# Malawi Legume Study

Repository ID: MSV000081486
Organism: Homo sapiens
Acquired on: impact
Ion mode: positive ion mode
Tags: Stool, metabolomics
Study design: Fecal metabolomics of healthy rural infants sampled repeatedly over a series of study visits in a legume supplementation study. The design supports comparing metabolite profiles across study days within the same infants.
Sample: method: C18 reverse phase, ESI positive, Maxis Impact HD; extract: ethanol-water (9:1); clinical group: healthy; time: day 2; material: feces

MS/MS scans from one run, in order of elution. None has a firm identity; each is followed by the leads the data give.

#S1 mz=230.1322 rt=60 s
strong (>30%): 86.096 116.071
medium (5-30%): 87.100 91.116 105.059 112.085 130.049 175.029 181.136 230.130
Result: Small ions: 86.096 C5H12N+.

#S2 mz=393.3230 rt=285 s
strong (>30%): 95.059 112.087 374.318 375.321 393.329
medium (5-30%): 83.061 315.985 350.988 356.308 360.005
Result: Tentative composition C22H41N4O2+.

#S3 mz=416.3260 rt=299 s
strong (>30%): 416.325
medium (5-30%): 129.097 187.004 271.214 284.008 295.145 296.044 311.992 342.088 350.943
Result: Ion formula C23H43N3NaO2+; adduct and structure open. Another ion of the same compound would help confirm this.

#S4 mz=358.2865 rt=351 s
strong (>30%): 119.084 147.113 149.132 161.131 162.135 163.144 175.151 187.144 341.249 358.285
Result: Unknown.
